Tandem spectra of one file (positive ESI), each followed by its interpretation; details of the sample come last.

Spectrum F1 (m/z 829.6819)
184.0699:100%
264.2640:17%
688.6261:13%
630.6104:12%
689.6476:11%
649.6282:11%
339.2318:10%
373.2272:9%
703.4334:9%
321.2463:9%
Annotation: Best ion formula, uncertain: C47H94N2O7P+. A better scan would help confirm this. Eluted at 7.2 min.

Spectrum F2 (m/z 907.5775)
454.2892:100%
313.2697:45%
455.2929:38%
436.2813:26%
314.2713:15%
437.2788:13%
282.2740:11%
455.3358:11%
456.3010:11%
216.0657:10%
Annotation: Best ion formula, uncertain: C42H89N2O14P2+. Eluted at 6.7 min.

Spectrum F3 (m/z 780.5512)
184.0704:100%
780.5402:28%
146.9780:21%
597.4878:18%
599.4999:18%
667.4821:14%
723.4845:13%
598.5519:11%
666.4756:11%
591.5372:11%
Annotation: Peaks explained: 667.4821 C42H68O4P+, 599.4999 C39H67O4+, 598.5519 C40H72NO2+. Best ion formula, uncertain: C44H79NO8P+. Eluted at 8.2 min.

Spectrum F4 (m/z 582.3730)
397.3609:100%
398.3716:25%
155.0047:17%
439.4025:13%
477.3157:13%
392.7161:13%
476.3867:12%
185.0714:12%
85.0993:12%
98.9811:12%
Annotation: Tentatively the lipid PS O-22:0 (C28H56NO9P, [M+H]+). A better scan would help confirm this. Eluted at 8.6 min.

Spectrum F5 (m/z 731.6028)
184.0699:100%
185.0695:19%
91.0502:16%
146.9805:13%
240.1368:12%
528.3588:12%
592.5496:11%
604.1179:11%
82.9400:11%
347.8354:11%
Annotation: Best ion formula, uncertain: C41H84N2O6P+. Eluted at 7.0 min.

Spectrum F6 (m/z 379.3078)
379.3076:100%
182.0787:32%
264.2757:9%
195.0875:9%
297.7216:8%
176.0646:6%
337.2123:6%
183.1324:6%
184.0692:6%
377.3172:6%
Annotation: Best ion formula, uncertain: C24H40N2Na+. A better scan would help confirm this. Eluted at 7.9 min.

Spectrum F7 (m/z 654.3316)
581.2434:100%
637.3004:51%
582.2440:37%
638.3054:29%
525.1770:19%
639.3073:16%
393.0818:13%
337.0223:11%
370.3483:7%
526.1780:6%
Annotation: Losses from the precursor: NH3 to 637.3004. Best ion formula, uncertain: C33H54NO8P2+. The call may need more than this one scan. Eluted at 8.6 min.
Candidates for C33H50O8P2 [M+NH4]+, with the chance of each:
  CC(C)(C)c1ccc(OP2(=O)OCC3(CO2)COP(=O)(Oc2ccc(C(C)(C)C)cc2C(C)(C)C)OC3)c(C(C)(C)C)c1 0.34
  something else 0.66

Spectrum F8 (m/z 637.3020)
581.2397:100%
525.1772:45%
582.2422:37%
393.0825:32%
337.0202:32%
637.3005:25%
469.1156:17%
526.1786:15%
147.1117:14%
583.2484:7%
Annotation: Losses from the precursor: C4H8 to 581.2397. Peaks explained: 581.2397 C29H43O8P2+, 525.1772 C25H35O8P2+, 469.1156 C21H27O8P2+, 393.0825 C15H23O8P2+. Best ion formula, uncertain: C33H51O8P2+. Eluted at 8.7 min.
Candidates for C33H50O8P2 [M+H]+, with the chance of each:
  CC(C)(C)c1ccc(OP2(=O)OCC3(CO2)COP(=O)(Oc2ccc(C(C)(C)C)cc2C(C)(C)C)OC3)c(C(C)(C)C)c1 0.47
  something else 0.53

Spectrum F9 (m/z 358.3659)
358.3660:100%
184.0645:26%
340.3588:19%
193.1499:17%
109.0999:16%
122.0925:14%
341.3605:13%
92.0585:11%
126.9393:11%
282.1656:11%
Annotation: Best ion formula, uncertain: C22H48NO2+. A better scan would help confirm this. Eluted at 7.6 min.

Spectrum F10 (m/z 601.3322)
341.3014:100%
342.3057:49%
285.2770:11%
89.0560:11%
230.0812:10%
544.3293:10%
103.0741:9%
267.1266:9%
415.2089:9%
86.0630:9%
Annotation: Peaks explained: 415.2089 C17H36O9P+, 341.3014 C21H41O3+, 285.2770 C18H37O2+, 103.0741 C5H11O2+. Tentatively the lipid LPI 18:0 (C27H53O12P, [M+H]+). Eluted at 7.0 min.

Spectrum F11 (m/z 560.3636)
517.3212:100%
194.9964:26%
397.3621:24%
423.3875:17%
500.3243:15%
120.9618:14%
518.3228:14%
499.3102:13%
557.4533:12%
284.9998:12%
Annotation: Tentatively the lipid LPE 22:0 (C27H56NO7P, [M+Na]+). A better scan would help confirm this. Eluted at 8.9 min.

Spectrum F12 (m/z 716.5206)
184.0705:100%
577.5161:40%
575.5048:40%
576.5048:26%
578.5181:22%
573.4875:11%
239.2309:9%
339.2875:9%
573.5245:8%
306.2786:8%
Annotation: The ion is C39H75NO8P+. Likely class: Glycerophospholipids. Eluted at 8.5 min.

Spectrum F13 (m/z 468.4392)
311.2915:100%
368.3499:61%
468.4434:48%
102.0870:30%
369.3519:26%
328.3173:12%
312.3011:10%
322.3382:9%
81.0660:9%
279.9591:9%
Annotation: Peaks explained: 368.3499 C23H46NO2+, 311.2915 C20H39O2+. Best ion formula, uncertain: C29H58NO3+. Eluted at 8.3 min.
Candidates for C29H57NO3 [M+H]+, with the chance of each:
  CCCCCCCCCCCCCCCCCC(=O)OCCN1C(C)(C)CC(O)CC1(C)C 0.15
  something else 0.85

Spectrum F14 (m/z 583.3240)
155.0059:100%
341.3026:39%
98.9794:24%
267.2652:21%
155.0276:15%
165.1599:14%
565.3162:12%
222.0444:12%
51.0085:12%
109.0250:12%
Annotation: Best ion formula, uncertain: C27H52O11P+. This ion alone may not settle the call. Eluted at 7.1 min.

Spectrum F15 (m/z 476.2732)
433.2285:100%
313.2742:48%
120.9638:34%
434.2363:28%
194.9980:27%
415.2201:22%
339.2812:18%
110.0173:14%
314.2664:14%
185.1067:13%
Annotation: Fragment formulas: 433.2285 C19H39NaO7P+, 415.2201 C19H37NaO6P+, 313.2742 C19H37O3+. Tentatively the lipid LPE 16:0 (C21H44NO7P, [M+Na]+). Eluted at 6.7 min.

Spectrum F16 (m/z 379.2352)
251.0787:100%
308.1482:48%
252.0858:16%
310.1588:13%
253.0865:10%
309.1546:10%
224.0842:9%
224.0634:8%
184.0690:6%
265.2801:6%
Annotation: Best ion formula, uncertain: C24H31N2O2+. Likely class: Anthracenes. Eluted at 9.6 min.
Candidates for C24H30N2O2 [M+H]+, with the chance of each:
  1,4-bis(pentylamino)anthracene-9,10-dione, CCCCCNc1ccc(NCCCCC)c2c1C(=O)c1ccccc1C2=O 0.14
  CCCCCNc1ccc(NCCC(C)C)c2c1C(=O)c1ccccc1C2=O (in silico) 0.05
  CCCCNc1ccc(N(C)CCC(C)C)c2c1C(=O)c1ccccc1C2=O (in silico) 0.03
  something else 0.78

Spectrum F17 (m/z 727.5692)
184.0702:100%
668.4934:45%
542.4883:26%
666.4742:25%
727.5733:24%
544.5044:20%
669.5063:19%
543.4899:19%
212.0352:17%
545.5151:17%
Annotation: Losses from the precursor: C3H9N to 668.4934. Best ion formula, uncertain: C41H80N2O6P+. A better scan would help confirm this. Eluted at 8.8 min.

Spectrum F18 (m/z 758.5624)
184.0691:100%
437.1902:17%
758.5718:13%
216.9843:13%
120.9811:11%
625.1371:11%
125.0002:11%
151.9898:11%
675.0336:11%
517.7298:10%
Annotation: The ion is C42H81NO8P+. A better scan would help confirm this. Eluted at 6.3 min.

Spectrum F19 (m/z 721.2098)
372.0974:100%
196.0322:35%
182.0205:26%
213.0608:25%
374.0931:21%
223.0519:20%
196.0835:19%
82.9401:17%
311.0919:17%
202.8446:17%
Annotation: Best ion formula, uncertain: C32H38N6NaO8S2+. A better scan would help confirm this. Eluted at 3.1 min.

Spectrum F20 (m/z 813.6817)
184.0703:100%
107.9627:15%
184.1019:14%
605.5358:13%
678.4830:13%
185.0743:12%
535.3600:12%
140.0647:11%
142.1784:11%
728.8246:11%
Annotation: Best ion formula, uncertain: C47H94N2O6P+. Eluted at 6.3 min.

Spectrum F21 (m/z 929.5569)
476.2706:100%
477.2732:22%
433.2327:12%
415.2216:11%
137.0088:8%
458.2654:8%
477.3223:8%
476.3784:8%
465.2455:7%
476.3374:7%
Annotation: Best ion formula, uncertain: C42H88N2NaO14P2+. This ion alone may not settle the call. Eluted at 6.7 min.

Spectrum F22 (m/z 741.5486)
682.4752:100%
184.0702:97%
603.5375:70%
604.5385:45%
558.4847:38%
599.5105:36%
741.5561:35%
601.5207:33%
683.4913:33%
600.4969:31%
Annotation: Losses from the precursor: C3H9N to 682.4752. Best ion formula, uncertain: C39H79N2NaO7P+. A better scan would help confirm this. Eluted at 9.0 min.

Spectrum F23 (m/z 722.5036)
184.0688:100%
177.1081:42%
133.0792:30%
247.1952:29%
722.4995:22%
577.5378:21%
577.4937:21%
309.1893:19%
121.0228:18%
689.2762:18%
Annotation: Best ion formula, uncertain: C37H72NO12+. The call may need more than this one scan. Much of the strong signal is not assigned to this ion. Eluted at 7.3 min.

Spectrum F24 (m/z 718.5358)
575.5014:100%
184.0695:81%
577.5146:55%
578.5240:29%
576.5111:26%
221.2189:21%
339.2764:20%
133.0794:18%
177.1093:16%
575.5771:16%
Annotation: Losses from the precursor: C2H8NO4P to 577.5146. Assigned ions: 577.5146 C37H69O4+, 575.5014 C37H67O4+. Best ion formula, uncertain: C39H77NO8P+. Eluted at 7.3 min.

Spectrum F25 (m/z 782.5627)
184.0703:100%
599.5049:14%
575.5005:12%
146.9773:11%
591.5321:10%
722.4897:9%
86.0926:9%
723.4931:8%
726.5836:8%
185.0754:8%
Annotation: Fragments: 723.4931 C41H72O8P+, 591.5321 C38H71O4+, 575.5005 C37H67O4+. Best ion formula, uncertain: C44H81NO8P+. Eluted at 8.1 min.

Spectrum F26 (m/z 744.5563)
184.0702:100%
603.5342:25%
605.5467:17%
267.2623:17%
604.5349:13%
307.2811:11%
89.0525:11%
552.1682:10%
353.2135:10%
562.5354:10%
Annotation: Losses from the precursor: C2H8NO4P to 603.5342. Peaks explained: 605.5467 C39H73O4+, 603.5342 C39H71O4+. Best ion formula, uncertain: C41H79NO8P+. Eluted at 7.5 min.

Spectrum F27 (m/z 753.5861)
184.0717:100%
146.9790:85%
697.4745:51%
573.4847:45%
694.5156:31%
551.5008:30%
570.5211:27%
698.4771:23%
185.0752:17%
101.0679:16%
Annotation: Best ion formula, uncertain: C43H82N2O6P+. A better scan would help confirm this. Eluted at 9.3 min.

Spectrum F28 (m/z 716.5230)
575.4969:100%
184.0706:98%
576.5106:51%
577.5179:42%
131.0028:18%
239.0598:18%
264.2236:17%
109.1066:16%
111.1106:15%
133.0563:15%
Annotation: Main product ions: 577.5179 C37H69O4+, 576.5106 C33H71NO4P+. The ion is C39H75NO8P+. Eluted at 7.5 min.

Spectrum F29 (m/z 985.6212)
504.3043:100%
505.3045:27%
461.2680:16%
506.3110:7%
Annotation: Best ion formula, uncertain: C46H96N2NaO14P2+. Eluted at 7.4 min.

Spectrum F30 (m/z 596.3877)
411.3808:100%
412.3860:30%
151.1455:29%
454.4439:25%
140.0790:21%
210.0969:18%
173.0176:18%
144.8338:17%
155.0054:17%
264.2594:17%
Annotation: Best ion formula, uncertain: C29H59NO9P+. A better scan would help confirm this. Eluted at 9.4 min.

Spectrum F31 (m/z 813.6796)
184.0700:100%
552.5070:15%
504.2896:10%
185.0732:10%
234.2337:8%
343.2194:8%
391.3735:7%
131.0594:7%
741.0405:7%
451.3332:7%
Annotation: Best ion formula, uncertain: C47H94N2O6P+. Eluted at 7.2 min.

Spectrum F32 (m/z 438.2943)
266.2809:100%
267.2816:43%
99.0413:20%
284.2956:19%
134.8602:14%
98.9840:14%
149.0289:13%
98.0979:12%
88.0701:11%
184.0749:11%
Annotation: The ion is C21H45NO6P+. A better scan would help confirm this. Eluted at 6.9 min.

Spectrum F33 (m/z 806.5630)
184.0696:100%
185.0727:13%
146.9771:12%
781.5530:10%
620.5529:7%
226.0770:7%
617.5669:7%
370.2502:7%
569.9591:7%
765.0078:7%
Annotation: Best ion formula, uncertain: C46H81NO8P+. Eluted at 8.2 min.

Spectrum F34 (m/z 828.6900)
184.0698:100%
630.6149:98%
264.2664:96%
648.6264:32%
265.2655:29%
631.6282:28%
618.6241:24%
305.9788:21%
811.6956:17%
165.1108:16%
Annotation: Losses from the precursor: C6H12O6 to 648.6264. No formula scored well. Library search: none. Eluted at 9.7 min.

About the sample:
Species named by the depositors: Homo sapiens
MS platform: maXis
Preparation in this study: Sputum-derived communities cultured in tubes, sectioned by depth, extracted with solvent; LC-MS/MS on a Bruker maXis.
Material: sputum culture section
Treatment: untreated
Dataset: 3D WinCF Tubes
Tags: cystic fibrosis
